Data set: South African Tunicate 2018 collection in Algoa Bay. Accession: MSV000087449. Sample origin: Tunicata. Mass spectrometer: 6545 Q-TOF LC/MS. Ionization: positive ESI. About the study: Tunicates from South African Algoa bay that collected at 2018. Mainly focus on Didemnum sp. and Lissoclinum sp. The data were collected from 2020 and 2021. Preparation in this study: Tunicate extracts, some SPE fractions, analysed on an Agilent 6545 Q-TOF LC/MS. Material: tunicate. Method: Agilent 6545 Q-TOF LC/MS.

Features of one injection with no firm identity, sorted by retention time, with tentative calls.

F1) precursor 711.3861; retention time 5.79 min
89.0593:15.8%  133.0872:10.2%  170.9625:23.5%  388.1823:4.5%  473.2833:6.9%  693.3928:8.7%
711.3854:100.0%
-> Tentative composition C42H56NaO8+.

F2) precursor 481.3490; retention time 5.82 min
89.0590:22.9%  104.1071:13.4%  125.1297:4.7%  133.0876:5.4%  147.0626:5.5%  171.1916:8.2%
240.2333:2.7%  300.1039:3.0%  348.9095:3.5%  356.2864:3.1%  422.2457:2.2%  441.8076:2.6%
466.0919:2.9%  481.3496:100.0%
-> By mass alone: 104.1071 C5H14NO+, 89.0590 C4H9O2+.

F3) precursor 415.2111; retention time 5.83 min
57.0704:15.5% [C4H9+]  83.0853:20.9% [C6H11+]  85.0992:9.3%  90.0623:9.1%  91.0536:13.3% [C7H7+]  95.0834:20.9%
103.0396:20.0% [C4H7O3+]  119.0851:100.0% [C9H11+]  120.0875:9.2%  121.0915:14.6%  170.9586:12.8%  185.9766:13.1%
247.1833:11.4%  415.2057:10.6%
-> Composition C24H31O6+; not identified further. This scan alone may not settle the call. Estimated probability 0.93.

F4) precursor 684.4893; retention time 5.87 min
171.1377:100.0% [C10H19O2+]  172.1411:11.5%  684.4892:45.5% [precursor]
-> C34H70NO12+; most likely C34H66O12 as [M+NH4]+. No structure assigned. Estimated probability 0.82.
Candidates for C34H66O12 [M+NH4]+, with the chance of each: CCCCCCCC(=O)OCCOCCOCCOCCOCCOCCOCCOCCOCCOC(=O)CCCCCCC, p=0.46; CCCCC(CC)C(=O)OCCOCCOCCOCCOCCOCCOCCOCCOCCOC(=O)C(CC)CCCC, p=0.09; CCCCCCCC(=O)OCCOCCOCCOCCOCCOCCOCCOCCOCCOC(=O)C(CC)CCCC, p=0.04; not listed, p=0.41

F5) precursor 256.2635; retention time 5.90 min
57.0325:3.8% [C3H5O+]  57.0701:18.8% [C4H9+]  67.0535:3.6% [C5H7+]  69.0686:6.5%  70.0734:5.2%  71.0856:6.5% [C5H11+]
74.0607:3.6% [C3H8NO+]  81.0711:3.8%  85.1021:5.5% [C6H13+]  86.0588:6.4%  88.0751:28.9% [C4H10NO+]  102.0908:23.4% [C5H12NO+]
123.0734:3.6%  256.2635:100.0% [precursor]
-> [M+H]+ of C16H33NO; probably Palmitamide, CCCCCCCCCCCCCCCC(N)=O or a near isomer. Class: Fatty Acyls. Estimated probability 0.84.
Candidates for C16H33NO [M+H]+, with the chance of each: Palmitamide, CCCCCCCCCCCCCCCC(N)=O, p=0.84; not listed, p=0.16

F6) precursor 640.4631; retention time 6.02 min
57.0700:25.8% [C4H9+]  171.1376:100.0% [C10H19O2+]  172.1410:17.0%
-> C32H66NO11+; most likely C32H62O11 as [M+NH4]+. No structure assigned. Estimated probability 0.71.
Candidates for C32H62O11 [M+NH4]+, with the chance of each: CCCCC(CC)C(=O)OCCOCCOCCOCCOCCOCCOCCOCCOC(=O)C(CC)CCCC, p=0.31; CCCCCCCC(=O)OCCOCCOCCOCCOCCOCCOCCOCCOC(=O)CCCCCCC, p=0.05; CCCCCCCC(=O)OCCOCCOCCOCCOCCOCCOCCOCCOC(=O)C(CC)CCCC, p=0.04; not listed, p=0.60

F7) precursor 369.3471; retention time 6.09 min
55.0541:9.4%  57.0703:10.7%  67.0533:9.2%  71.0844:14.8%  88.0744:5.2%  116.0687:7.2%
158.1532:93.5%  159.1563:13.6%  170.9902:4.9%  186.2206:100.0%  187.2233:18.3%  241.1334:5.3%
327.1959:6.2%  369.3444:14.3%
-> Tentative formulas, best first: C22H45N2O2+ 0.51. If right, neutral C22H44N2O2, [M+H]+. Assuming C22H45N2O2+: assigned ions: 186.2206 C12H28N+, 158.1532 C9H20NO+, 71.0844 C5H11+, 67.0533 C5H7+, 57.0703 C4H9+, 55.0541 C4H7+.

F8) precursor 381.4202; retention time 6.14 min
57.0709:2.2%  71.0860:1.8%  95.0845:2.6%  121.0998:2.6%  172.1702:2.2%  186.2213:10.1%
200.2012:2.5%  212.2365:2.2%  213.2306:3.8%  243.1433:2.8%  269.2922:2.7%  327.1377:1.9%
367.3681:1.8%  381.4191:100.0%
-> Tentative composition C25H53N2+. This scan alone may not settle the call.

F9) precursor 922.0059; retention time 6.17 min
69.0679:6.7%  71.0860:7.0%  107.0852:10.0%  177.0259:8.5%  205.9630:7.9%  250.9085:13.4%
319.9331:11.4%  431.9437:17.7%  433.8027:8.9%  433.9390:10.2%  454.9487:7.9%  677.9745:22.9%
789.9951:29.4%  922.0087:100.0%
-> By mass alone: 107.0852 C8H11+, 71.0860 C5H11+.

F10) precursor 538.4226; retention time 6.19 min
85.1017:4.2% [C6H13+]  104.1065:100.0% [C5H14NO+]  105.1105:7.1%  119.0859:8.5% [C9H11+]  124.0851:4.8%  177.1113:8.7%
436.3683:8.8%  450.0392:11.3%  532.7949:6.9%  538.4200:73.3% [precursor]
-> A weak lead: LPC O-20:0, C28H60NO6P, [M+H]+. Estimated probability 0.53.

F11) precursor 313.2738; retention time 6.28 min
57.0339:23.4% [C3H5O+]  57.0699:90.0% [C4H9+]  71.0857:100.0% [C5H11+]  81.0694:58.3% [C6H9+]  83.0859:57.0% [C6H11+]  85.1013:59.6% [C6H13+]
95.0847:57.2% [C7H11+]  109.1002:18.6% [C8H13+]  119.0852:14.7% [C9H11+]  123.0815:14.6%  187.1107:28.4%  187.1693:24.7% [C11H23O2+]
211.1491:23.1%  313.2731:23.1% [precursor]
-> Likely the lipid MG 16:0 (C19H38O4, [M+H-H2O]+). Estimated probability 0.87.

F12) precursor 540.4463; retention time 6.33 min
57.0705:30.2% [C4H9+]  71.0851:35.2% [C5H11+]  89.0594:100.0%  99.1171:13.0% [C7H15+]  133.0846:45.6%  136.0467:11.7%
177.1121:16.0%  178.1201:12.3%  285.2785:16.4% [C18H37O2+]  327.2004:15.0% [C14H31O8+]  329.3062:10.7%  378.2108:15.0%
523.4214:24.1% [C28H59O8+]  540.4495:17.3% [precursor]
-> C28H62NO8+; most likely C28H58O8 as [M+NH4]+. No structure assigned. Class: Organooxygen compounds. Estimated probability 0.76.
Candidates for C28H58O8 [M+NH4]+, with the chance of each: CCCCCCCCCCCCCCOCCOCCOCCOCCOCCOCCOCCO, p=0.47; CCCCCCCOCCOCCOCCOCCOCCOCCOCCOCCCCCCC, p=0.06; not listed, p=0.47

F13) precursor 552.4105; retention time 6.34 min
83.0853:11.5% [C6H11+]  87.0437:12.9% [C4H7O2+]  89.0587:10.1% [C4H9O2+]  103.0384:26.4% [C4H7O3+]  133.0834:7.6%  141.1119:25.0%
171.1374:100.0% [C10H19O2+]  172.1410:21.5%  173.1467:9.9%  175.0949:8.4%  413.1979:9.7%  468.8258:9.7%
473.1914:7.7%  475.1952:8.4%
-> Tentative composition C28H58NO9+. Estimated probability 0.58.

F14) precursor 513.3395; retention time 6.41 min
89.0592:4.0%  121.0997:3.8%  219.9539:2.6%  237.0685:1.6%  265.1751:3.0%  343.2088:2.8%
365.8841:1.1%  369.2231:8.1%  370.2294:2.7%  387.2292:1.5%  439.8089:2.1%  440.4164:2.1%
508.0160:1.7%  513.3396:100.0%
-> Tentative composition C26H50NaO8+.

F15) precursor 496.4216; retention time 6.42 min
57.0691:38.7% [C4H9+]  71.0834:24.0%  85.0994:27.1%  89.0593:64.1%  90.0630:19.1%  111.0434:16.0% [C6H7O2+]
133.0850:100.0%  134.0887:21.5%  177.1126:29.0%  197.2243:28.5%  242.2527:19.2%  283.1750:16.7% [C12H27O7+]
479.3938:23.3% [C26H55O7+]  480.3956:16.9%
-> C26H58NO7+; most likely C26H54O7 as [M+NH4]+. No structure assigned. Estimated probability 0.80.
Candidates for C26H54O7 [M+NH4]+, with the chance of each: 3,6,9,12,15,18-Hexaoxadotriacontan-1-ol, CCCCCCCCCCCCCCOCCOCCOCCOCCOCCOCCO, p=0.38; CCCCCCCCOCCOCCOCCOCCOCCOCCOCCCCCC, p=0.04; CC(C)(C)OCCCCCCCCCCCCOCCOCCOCCOCCOCCO, p=0.03; not listed, p=0.55
